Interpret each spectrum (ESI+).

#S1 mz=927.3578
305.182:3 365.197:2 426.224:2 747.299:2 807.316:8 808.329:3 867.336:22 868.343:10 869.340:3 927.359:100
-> Losses from the precursor: C2H4O2 to 867.336, C6H12O6 to 747.299. No formula scored well. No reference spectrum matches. It comes off at 353 s.

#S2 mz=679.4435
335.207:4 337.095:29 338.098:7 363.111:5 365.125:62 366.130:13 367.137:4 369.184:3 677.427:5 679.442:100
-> Candidate ion formulas, none certain: C38H63O10+ (score 0.28, explains 89%). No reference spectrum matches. It comes off at 356 s.

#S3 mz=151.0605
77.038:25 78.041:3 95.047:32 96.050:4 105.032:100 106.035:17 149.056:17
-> Likely formula C6H6N4O ([M+H]+, ion C6H7N4O+). This scan alone may not settle the call. Confidence 0.82. It comes off at 361 s.

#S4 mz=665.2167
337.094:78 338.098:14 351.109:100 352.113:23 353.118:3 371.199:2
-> Candidate ion formulas, none certain: C42H33O8+ (score 0.15, explains 94%). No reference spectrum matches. It comes off at 382 s.

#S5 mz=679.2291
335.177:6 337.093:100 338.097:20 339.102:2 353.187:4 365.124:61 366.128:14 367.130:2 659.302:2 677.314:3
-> Candidate ion formulas, none certain: C32H39O16+ (score 0.16, explains 92%). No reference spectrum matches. It comes off at 395 s.

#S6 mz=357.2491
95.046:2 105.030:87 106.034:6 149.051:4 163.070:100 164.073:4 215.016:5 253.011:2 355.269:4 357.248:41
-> Candidate ion formulas, none certain: C17H33N4O4+ (score 0.13, explains 69%). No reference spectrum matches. It comes off at 397 s.

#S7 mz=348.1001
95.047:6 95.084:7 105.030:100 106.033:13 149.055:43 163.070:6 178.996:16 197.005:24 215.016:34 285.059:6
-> Candidate ion formulas, none certain: C16H18N3O4S+ (score 0.28, explains 91%). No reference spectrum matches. It comes off at 398 s.

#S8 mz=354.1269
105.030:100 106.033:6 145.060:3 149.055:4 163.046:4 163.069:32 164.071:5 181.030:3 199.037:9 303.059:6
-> Candidate ion formulas, none certain: C16H21FN3O3S+ (score 0.21, explains 92%). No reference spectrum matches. It comes off at 407 s.

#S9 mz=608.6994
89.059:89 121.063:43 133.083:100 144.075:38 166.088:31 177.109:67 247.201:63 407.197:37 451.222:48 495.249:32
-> Fragments with one fitting formula: 144.075 C5H10N3O2+, 89.059 C4H9O2+. Commonly read as 89.059 (polyethylene glycol unit), though other structures fit. No formula scored well. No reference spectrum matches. It comes off at 413 s.

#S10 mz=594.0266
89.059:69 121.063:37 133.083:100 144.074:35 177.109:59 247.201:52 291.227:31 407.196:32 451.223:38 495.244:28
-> Fragments with one fitting formula: 89.059 C4H9O2+. Commonly read as 89.059 (polyethylene glycol unit), though other structures fit. No formula scored well. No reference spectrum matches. It comes off at 413 s.

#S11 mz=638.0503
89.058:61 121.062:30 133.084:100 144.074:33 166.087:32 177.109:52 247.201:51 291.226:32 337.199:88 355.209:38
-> Fragments with one fitting formula: 89.058 C4H9O2+. Commonly read as 89.058 (polyethylene glycol unit), though other structures fit. No formula scored well. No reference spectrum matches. It comes off at 413 s.

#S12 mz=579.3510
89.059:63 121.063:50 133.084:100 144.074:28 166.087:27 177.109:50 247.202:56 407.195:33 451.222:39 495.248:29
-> Fragments with one fitting formula: 89.059 C4H9O2+. Commonly read as 89.059 (polyethylene glycol unit), though other structures fit. No formula scored well. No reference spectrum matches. It comes off at 413 s.

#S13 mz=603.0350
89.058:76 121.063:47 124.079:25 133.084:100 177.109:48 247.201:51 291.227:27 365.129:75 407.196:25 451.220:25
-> Fragments with one fitting formula: 89.058 C4H9O2+. Commonly read as 89.058 (polyethylene glycol unit), though other structures fit. No formula scored well. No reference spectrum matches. It comes off at 414 s.

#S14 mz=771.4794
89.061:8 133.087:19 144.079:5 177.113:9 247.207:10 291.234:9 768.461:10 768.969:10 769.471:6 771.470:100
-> Fragments with one fitting formula: 89.061 C4H9O2+. Commonly read as 89.061 (polyethylene glycol unit), though other structures fit. No formula scored well. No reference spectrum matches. It comes off at 415 s.

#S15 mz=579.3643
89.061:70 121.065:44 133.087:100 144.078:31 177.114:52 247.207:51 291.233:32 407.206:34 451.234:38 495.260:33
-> Fragments with one fitting formula: 89.061 C4H9O2+. Commonly read as 89.061 (polyethylene glycol unit), though other structures fit. No formula scored well. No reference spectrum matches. It comes off at 415 s.

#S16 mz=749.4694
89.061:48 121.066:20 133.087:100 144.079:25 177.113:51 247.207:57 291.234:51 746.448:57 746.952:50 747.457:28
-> Fragments with one fitting formula: 89.061 C4H9O2+. Commonly read as 89.061 (polyethylene glycol unit), though other structures fit. No formula scored well. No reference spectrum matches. It comes off at 415 s.

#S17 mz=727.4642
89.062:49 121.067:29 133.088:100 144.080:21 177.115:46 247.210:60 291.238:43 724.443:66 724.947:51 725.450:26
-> Tentative composition C37H68NaO12+. This ion alone may not settle the call. It comes off at 416 s.

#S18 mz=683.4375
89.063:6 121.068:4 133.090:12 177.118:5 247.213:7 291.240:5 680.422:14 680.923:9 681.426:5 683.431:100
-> Tentative composition C35H64NaO11+. This scan alone may not settle the call. It comes off at 419 s.

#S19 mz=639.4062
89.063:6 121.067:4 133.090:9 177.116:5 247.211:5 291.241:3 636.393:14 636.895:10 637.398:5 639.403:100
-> Tentative composition C33H60NaO10+. This scan alone may not settle the call. It comes off at 421 s.

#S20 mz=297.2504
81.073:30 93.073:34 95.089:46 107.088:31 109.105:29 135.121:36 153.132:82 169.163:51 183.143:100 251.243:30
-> Losses from the precursor: CH2O2 to 251.243. No formula scored well. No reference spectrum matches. It comes off at 426 s.

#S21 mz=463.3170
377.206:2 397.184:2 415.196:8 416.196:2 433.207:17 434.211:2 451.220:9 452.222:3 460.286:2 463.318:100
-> Tentative composition C24H44N2NaO5+. This ion alone may not settle the call. It comes off at 429 s.

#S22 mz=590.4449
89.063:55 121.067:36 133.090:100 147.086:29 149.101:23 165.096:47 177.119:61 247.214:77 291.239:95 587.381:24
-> Tentative composition C35H60NO6+. This spectrum alone may not be enough to confirm it. It comes off at 430 s.

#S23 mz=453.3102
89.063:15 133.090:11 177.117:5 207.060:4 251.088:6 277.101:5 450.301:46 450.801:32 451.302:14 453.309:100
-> Tentative composition C22H45O9+. This spectrum alone may not be enough to confirm it. Much of the strong signal is not assigned to this ion. It comes off at 434 s.

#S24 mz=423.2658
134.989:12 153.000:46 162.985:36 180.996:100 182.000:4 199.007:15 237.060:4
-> Candidate ion formulas, none certain: C23H39N2O3S+ (score 0.11, explains 89%). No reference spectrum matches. It comes off at 450 s.

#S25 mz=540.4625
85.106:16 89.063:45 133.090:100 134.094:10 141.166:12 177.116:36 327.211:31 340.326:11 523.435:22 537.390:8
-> Tentative composition C32H62NO5+. This scan alone may not settle the call. Confidence 0.69. It comes off at 472 s.
Peak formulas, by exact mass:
141.166: C10H21+
523.435: C32H59O5+ (NH3 lost)

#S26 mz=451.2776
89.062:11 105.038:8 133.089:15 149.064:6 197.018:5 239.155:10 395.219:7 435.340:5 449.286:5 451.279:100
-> Tentative composition C27H40NaO4+. This ion alone may not settle the call. It comes off at 473 s.

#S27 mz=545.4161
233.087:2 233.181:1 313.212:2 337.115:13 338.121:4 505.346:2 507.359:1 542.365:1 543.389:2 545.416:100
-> Tentative composition C32H58NaO5+. This ion alone may not settle the call. It comes off at 476 s.

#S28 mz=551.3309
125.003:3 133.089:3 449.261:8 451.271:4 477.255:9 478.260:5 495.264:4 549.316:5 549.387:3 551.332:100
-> Likely formula C33H43FN2O4 ([M+H]+, ion C33H44FN2O4+). This scan alone may not settle the call. Confidence 0.71. It comes off at 507 s.
Peak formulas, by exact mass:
451.271: C31H35N2O+
477.255: C29H34FN2O3+ (C4H10O lost)
495.264: C29H36FN2O4+ (C4H8 lost)
551.332: C33H44FN2O4+ precursor
Chance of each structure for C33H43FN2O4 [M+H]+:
Cc1nc2c(cc(C3CCC(C)(C)CC3)n2C)c(-c2cc(F)c3c(c2C)CCCO3)c1C(OC(C)(C)C)C(=O)O, p=27%
other, p=73%

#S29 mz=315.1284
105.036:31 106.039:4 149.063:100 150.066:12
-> Candidate ion formulas, none certain: C16H19N4OS+ (score 0.31, explains 95%). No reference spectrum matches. It comes off at 507 s.

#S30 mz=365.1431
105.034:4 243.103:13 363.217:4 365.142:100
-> Tentative composition C22H21O5+. Possibly formed in the source. Confidence 0.81. It comes off at 510 s.
Peak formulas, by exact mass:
105.034: C7H5O+
243.103: C15H15O3+
365.142: C22H21O5+ precursor

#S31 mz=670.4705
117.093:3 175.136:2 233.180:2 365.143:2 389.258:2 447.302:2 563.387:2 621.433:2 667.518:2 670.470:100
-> Fragments with one fitting formula: 117.093 C6H13O2+. Candidate ion formulas, none certain: C40H64NO7+ (score 0.15, explains 79%). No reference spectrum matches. It comes off at 529 s.

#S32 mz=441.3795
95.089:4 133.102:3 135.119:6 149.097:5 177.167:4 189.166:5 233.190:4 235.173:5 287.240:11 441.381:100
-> No formula scored well. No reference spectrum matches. It comes off at 536 s.

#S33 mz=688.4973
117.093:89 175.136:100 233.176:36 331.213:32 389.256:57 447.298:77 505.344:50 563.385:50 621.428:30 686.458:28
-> Tentative composition C37H70NO10+. This ion alone may not settle the call. Confidence 0.71. It comes off at 540 s.
Peak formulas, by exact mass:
233.176: C12H25O4+
331.213: C17H31O6+
389.256: C20H37O7+
447.298: C23H43O8+
563.385: C29H55O10+

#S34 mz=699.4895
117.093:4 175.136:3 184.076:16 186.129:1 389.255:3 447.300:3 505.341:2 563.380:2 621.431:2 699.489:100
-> Fragments with one fitting formula: 117.093 C6H13O2+. No formula scored well. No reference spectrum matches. It comes off at 543 s.

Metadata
Organism: Homo sapiens
Instrument: maXis
Preparation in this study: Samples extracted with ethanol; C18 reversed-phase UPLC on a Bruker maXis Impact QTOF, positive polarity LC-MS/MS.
Material: oral cavity swab
Method: C18 RP-UPLC maXis Impact positive mode
Clinical group: healthy late preterm infant
Keywords: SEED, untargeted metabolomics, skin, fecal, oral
